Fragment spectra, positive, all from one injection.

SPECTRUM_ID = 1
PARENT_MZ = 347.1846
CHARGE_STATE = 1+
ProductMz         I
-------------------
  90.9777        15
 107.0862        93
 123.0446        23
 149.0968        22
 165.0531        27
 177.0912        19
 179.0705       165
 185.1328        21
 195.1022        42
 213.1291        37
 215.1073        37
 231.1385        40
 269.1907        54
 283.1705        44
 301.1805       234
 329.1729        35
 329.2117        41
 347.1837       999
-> Precursor loses CH2O2 to 301.1805. Tentative formulas, best first: C20H27O5+, score 0.86. Top candidate: [M+H]+ of C20H26O5. Assuming C20H27O5+: peaks explained: 301.1805 C19H25O3+, 283.1705 C19H23O2+, 269.1907 C19H25O+, 231.1385 C15H19O2+, 215.1073 C14H15O2+, 213.1291 C15H17O+, 195.1022 C11H15O3+, 185.1328 C14H17+, 179.0705 C10H11O3+, 177.0912 C11H13O2+, 149.0968 C10H13O+, 123.0446 C7H7O2+, 107.0862 C8H11+. Retention time: 7.7 min.

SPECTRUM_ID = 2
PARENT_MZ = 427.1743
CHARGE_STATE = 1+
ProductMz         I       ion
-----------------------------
  84.9081        22
 176.0459        33
 189.0527        45 C9H10NaO3+
 201.0532        33 C10H10NaO3+
 216.0759       529 C11H13NaO3+•
 217.0846        37 C11H14NaO3+
 233.0829        23
 272.8821        20
 359.2180        56
 404.3625        25
 409.2188        96
 427.1753       999 precursor
-> Ion C22H28NaO7+, likely [M+Na]+ of C22H28O7; structure open. Retention time: 7.9 min.
Possible structures for C22H28O7 [M+Na]+ (probability): C=CCc1cc(OC)c(OC(C)C(O)c2cc(OC)c(O)c(OC)c2)c(OC)c1: 17%; C=CCc1cc(OC)c(OC(C)C(O)c2cc(O)c(OC)c(OC)c2)c(OC)c1: 12%; none of these: 71%

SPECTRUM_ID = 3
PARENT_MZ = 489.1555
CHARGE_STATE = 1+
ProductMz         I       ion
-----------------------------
 231.0807       242 C17H11O+
 248.0845       105 C17H12O2+•
 259.0759       356 C18H11O2+
 260.0835       123 C18H12O2+•
 263.1068       100 C18H15O2+
 275.0702        98
 276.0777       254
 287.0706       189 C19H11O3+
 289.0859       117
 290.0934       314
 291.1020       680 C19H15O3+
 304.0732       209 C19H12O4+•
 305.0807       133
 318.0885       128
 319.0966       717 C20H15O4+
 320.1053       209 C20H16O4+•
 336.0991       236
 351.1229       999 C21H19O5+
-> Ion C28H25O8+, likely [M+H]+ of C28H24O8; structure open. Retention time: 7.7 min.

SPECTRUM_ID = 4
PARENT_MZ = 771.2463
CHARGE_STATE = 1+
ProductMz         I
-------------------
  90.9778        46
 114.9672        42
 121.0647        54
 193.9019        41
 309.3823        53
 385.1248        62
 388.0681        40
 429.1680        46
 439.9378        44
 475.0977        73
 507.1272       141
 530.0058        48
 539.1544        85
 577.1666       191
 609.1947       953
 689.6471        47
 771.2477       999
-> Precursor loses C6H10O5 to 609.1947. Small ions: 121.0647 C8H9O+. Retention time: 7.6 min.

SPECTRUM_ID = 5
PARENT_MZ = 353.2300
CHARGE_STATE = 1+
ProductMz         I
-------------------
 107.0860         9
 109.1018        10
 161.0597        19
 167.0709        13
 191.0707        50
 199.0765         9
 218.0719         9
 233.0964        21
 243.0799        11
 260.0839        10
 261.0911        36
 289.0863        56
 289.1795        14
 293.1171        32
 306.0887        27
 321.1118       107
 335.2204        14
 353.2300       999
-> Tentative composition C18H34NaO5+. A better scan would help confirm this. Retention time: 7.1 min.

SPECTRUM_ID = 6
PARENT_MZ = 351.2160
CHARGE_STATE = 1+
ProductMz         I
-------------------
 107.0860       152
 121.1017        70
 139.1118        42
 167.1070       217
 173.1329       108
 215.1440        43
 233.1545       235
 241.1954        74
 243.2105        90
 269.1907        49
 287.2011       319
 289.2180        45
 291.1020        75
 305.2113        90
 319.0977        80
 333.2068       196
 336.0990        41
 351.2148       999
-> Precursor loses H2O to 333.2068, CH2O2 to 305.2113, CH2O2 + H2O to 287.2011. Tentative formulas, best first: C20H31O5+, score 0.88. Assuming C20H31O5+: fragment formulas: 333.2068 C20H29O4+, 305.2113 C19H29O3+, 289.2180 C19H29O2+, 287.2011 C19H27O2+, 269.1907 C19H25O+, 241.1954 C18H25+, 233.1545 C15H21O2+, 215.1440 C15H19O+, 173.1329 C13H17+, 167.1070 C10H15O2+, 139.1118 C9H15O+, 121.1017 C9H13+, 107.0860 C8H11+. Retention time: 7.7 min.

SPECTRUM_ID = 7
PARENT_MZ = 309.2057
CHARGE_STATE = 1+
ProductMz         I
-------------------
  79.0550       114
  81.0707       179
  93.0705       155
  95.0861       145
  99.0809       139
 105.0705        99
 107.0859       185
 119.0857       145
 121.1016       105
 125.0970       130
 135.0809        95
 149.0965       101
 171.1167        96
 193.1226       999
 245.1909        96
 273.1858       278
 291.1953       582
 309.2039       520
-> Precursor loses H2O to 291.1953, 2 H2O to 273.1858. Small ions: 149.0965 C10H13O+, 135.0809 C9H11O+, 125.0970 C8H13O+, 121.1016 C9H13+, 119.0857 C9H11+, 107.0859 C8H11+, 105.0705 C8H9+, 99.0809 C6H11O+, 95.0861 C7H11+, 93.0705 C7H9+, 81.0707 C6H9+, 79.0550 C6H7+. Retention time: 7.6 min.

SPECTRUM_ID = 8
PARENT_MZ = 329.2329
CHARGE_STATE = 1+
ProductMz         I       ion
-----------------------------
  81.0706       123   C6H9+
  83.0862       131  C6H11+
  93.0705       140   C7H9+
  95.0861       230  C7H11+
  97.1018       140  C7H13+
  99.0811       132 C6H11O+
 109.1016       255  C8H13+
 121.0288       999 C7H5O2+
 125.0965       125 C8H13O+
 139.1119       275 C9H15O+
 155.1069       111 C9H15O2+
 157.1227       402 C9H17O2+
 173.1178       211 C9H17O3+
 193.1226       168
 211.1330       197 C12H19O3+
 275.2010       145 C18H27O2+ (loss of 3 H2O)
 293.2113       572 C18H29O3+ (loss of 2 H2O)
 311.2216       110
-> Ion C18H33O5+, likely [M+H]+ of C18H32O5; structure open. Retention time: 7.3 min.

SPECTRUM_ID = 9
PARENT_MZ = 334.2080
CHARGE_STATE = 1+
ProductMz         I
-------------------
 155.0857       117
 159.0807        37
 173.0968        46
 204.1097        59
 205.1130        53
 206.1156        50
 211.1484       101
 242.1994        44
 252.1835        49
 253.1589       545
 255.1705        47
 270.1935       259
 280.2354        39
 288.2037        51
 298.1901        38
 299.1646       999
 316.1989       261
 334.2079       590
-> Precursor loses H2O to 316.1989, CH2O2 + H2O to 270.1935. Retention time: 7.1 min.

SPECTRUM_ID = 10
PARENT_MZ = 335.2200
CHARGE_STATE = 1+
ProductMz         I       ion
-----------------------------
  93.0702        13   C7H9+
  95.0859        15  C7H11+
 105.0701        21   C8H9+
 109.1014        24  C8H13+
 121.1014        29  C9H13+
 149.0960        24 C10H13O+
 159.1172        40 C12H15+
 196.1372        12
 245.2191        15
 267.2670        13
 271.2059        35
 291.8945        13
 299.2006        13
 317.1765        20
 317.2107       148 C18H30NaO3+ (loss of H2O)
 335.2195       999 precursor
-> Tentative composition C18H32NaO4+. Retention time: 7.6 min.

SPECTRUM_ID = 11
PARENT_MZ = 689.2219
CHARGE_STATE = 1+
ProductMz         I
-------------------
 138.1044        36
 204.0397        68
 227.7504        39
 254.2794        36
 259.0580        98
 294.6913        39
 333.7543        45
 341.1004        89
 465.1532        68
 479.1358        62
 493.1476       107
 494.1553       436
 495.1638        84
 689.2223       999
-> Tentative formulas, best first: C35H38NaO13+, score 0.46. Retention time: 7.7 min.

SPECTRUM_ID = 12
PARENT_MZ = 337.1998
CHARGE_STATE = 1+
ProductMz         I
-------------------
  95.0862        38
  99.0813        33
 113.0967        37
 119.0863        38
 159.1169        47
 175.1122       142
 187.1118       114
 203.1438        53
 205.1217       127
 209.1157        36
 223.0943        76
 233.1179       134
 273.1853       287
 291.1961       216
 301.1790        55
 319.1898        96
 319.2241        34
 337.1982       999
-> Precursor loses H2O to 319.1898, 2 H2O to 301.1790, CH2O2 to 291.1961, CH2O2 + H2O to 273.1853. Small ions: 159.1169 C12H15+, 119.0863 C9H11+, 113.0967 C7H13O+, 99.0813 C6H11O+, 95.0862 C7H11+. Retention time: 7.8 min.

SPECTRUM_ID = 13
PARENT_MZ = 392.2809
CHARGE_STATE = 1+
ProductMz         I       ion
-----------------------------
  90.9775        45
  96.0454        55
 145.1016        41 C11H13+
 149.0234       237 C8H5O3+
 150.0269        99
 169.1013        38
 189.1272        37
 211.1481        87 C16H19+
 213.0071        47
 251.1799       223
 269.1905       944
 297.1848        77
 311.2006       953 C21H27O2+ (loss of C2H11NO2)
 324.8902        39
 329.1725        54
 329.2115       999 C21H29O3+ (loss of C2H9NO)
 374.2699        67 C23H36NO3+ (loss of H2O)
 392.2766        41 precursor
-> Ion C23H38NO4+, likely [M+NH4]+ of C23H34O4; structure open. Retention time: 7.9 min.

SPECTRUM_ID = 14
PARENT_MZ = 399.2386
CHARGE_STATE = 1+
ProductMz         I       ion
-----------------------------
  81.0708       121   C6H9+
  83.0865       185  C6H11+
  97.1018       577  C7H13+
 107.0864       174  C8H11+
 109.1016       861  C8H13+
 119.0861        94  C9H11+
 125.0965       769 C8H13O+
 155.1074       109 C9H15O2+
 171.1022       117 C9H15O3+
 173.1182       204 C9H17O3+
 185.0975        72 C13H13O+
 189.1123       536 C9H17O4+
 194.9354       282
 227.1279       454 C12H19O4+
 262.9232       289
 317.2119       289 C20H29O3+ (loss of CH6O4)
 367.1194        88
 399.2382       999 precursor
-> Ion C21H35O7+, likely [M+H]+ of C21H34O7; structure open. Retention time: 7.6 min.

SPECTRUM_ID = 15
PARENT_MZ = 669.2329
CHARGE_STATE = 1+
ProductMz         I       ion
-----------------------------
 121.0289       145 C7H5O2+
 151.0754        74 C9H11O2+
 167.0704        90 C9H11O3+
 191.0704        82 C11H11O3+
 273.0913       101 C19H13O2+
 276.0781        93
 277.0864        82 C18H13O3+
 289.0866        99 C19H13O3+
 290.0938       146 C19H14O3+•
 291.1014       191
 301.0858       148
 304.0742       104 C19H12O4+•
 309.1131       138 C19H17O4+
 319.0969       999 C20H15O4+
 320.1047        93
 321.1122       352 C20H17O4+
 340.1309        77
 351.1232       416 C21H19O5+
-> Tentative composition C38H37O11+. Retention time: 7.3 min.

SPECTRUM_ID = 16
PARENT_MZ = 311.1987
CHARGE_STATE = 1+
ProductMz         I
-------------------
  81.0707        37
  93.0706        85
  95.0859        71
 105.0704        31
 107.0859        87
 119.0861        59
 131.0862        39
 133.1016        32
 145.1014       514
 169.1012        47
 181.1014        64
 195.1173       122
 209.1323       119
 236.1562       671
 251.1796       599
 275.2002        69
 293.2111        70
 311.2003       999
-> Small ions: 169.1012 C13H13+, 145.1014 C11H13+, 131.0862 C10H11+, 119.0861 C9H11+, 107.0859 C8H11+, 95.0859 C7H11+, 93.0706 C7H9+, 81.0707 C6H9+. Retention time: 7.9 min.

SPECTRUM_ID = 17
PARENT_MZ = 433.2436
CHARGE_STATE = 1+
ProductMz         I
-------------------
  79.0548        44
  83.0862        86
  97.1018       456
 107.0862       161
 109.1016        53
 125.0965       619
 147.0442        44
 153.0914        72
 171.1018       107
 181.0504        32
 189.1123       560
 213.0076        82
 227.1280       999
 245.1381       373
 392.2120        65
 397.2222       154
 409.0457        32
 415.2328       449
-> Reads as magnesium adduct ion (MgC18H39N3O5S+). Retention time: 7.2 min.

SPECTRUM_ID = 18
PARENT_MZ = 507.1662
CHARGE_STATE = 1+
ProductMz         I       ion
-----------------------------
 121.0288       135 C7H5O2+
 167.0705       244 C9H11O3+
 191.0703       153 C11H11O3+
 215.0706       190 C13H11O3+
 231.0807       165 C17H11O+
 259.0757       243 C18H11O2+
 276.0782       152 C18H12O3+•
 277.0857       149
 287.0704       249 C19H11O3+
 290.0942       147 C19H14O3+•
 291.1017       370 C19H15O3+
 304.0737       156 C19H12O4+•
 305.0812       865 C19H13O4+
 319.0969       702 C20H15O4+
 336.0993       150 C20H16O5+•
 337.1075       999 C20H17O5+
 351.1233       551 C21H19O5+
 369.1337       234 C21H21O6+
-> Ion C28H27O9+, likely [M+H]+ of C28H26O9; structure open. Retention time: 7.7 min.
Possible structures for C28H26O9 [M+H]+ (probability): COc1cc(C2Oc3c(OC)cc(C=CC=O)cc3C2COC(=O)c2ccc(O)cc2)cc(OC)c1O (in silico): 21%; none of these: 79%

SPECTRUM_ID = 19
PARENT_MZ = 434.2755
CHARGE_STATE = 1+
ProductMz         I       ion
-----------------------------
  81.0706        30
  83.0863        52  C6H11+
  95.0861        25
  97.1018       194  C7H13+
 107.0862        61  C8H11+
 109.1018       353  C8H13+
 111.0811        30
 125.0965       325 C8H13O+
 135.0811        32
 153.0911        26
 155.1072        60 C9H15O2+
 171.1019        89 C9H15O3+
 173.1175       130 C9H17O3+
 189.1124       352 C9H17O4+
 227.1281       999 C12H19O4+
 229.1437       460 C12H21O4+
 245.1386       402 C12H21O5+
 399.2383       819 C21H35O7+ (loss of H2O + NH3)
-> Ion C21H40NO8+, likely [M+NH4]+ of C21H36O8; structure open. Retention time: 7.7 min.

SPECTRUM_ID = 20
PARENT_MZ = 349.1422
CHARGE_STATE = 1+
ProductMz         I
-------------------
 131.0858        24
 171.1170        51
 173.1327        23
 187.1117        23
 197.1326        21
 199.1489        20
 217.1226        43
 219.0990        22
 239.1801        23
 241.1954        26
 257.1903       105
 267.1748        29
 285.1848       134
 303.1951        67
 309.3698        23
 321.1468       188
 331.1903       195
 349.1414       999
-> Tentative composition C20H22NaO4+. Another ion of the same compound would help confirm this. Retention time: 7.4 min.

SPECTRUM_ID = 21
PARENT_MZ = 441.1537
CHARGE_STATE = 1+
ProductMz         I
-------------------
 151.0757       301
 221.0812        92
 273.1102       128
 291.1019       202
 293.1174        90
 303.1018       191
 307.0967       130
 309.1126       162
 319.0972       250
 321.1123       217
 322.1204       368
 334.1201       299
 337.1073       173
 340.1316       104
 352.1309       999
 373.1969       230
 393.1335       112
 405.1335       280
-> Precursor loses 2 H2O to 405.1335, C5H8O4 to 309.1126. Tentative formulas, best first: C24H25O8+, score 0.26. Retention time: 7.2 min.

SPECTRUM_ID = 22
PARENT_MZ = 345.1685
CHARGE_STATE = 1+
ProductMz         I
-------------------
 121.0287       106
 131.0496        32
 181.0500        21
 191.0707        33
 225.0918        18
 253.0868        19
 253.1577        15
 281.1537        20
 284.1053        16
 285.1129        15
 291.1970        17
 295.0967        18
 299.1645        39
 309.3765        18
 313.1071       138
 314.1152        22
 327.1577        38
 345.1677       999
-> Precursor loses H2O to 327.1577, CH2O2 to 299.1645, CH2O2 + H2O to 281.1537. Retention time: 7.8 min.

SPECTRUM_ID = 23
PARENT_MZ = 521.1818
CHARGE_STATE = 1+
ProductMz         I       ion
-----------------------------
 107.0497        91  C7H7O+
 121.0288       687 C7H5O2+
 167.0705       119 C9H11O3+
 229.0862       139 C14H13O3+
 231.1019       117 C14H15O3+
 248.0832        71
 263.1071        86 C18H15O2+
 291.1013       141
 293.0813        59 C18H13O4+
 308.1043        68
 319.0964        89
 323.1270        80
 336.0988        59
 337.1080        79 C20H17O5+
 351.1230       155 C21H19O5+
 353.1031       102 C20H17O6+
 368.1266       211 C21H20O6+•
 383.1495       999 C22H23O6+
-> Ion C29H29O9+, likely [M+H]+ of C29H28O9; structure open. Retention time: 7.3 min.

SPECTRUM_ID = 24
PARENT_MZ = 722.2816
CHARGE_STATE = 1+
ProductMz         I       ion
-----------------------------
 231.0808        25
 265.0866        62 C17H13O3+
 291.1026        79 C19H15O3+
 301.0872        25
 307.0961        28
 308.1038        25
 309.1124       145 C19H17O4+
 319.0970       288 C20H15O4+
 321.1119        50
 337.1073       999 C20H17O5+
 338.1154        61
 351.1234       205 C21H19O5+
 352.1306        24
 369.1338       719 C21H21O6+
-> Tentative composition C38H44NO13+. Retention time: 7.2 min.

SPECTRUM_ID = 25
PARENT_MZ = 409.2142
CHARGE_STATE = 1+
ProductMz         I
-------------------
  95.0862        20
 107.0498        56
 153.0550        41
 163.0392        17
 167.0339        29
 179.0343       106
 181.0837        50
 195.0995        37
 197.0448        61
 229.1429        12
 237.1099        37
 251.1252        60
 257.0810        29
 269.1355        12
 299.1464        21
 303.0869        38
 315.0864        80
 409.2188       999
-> Small ions: 153.0550 C8H9O3+, 107.0498 C7H7O+, 95.0862 C7H11+. Retention time: 7.9 min.

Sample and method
Sample origin: Mus musculus
Acquired on: Q Exactive
Sample metadata: extract: methanol-water (4:1); method: C18 reverse phase, positive ESI, Q Exactive; health: healthy; material: feces
Dataset: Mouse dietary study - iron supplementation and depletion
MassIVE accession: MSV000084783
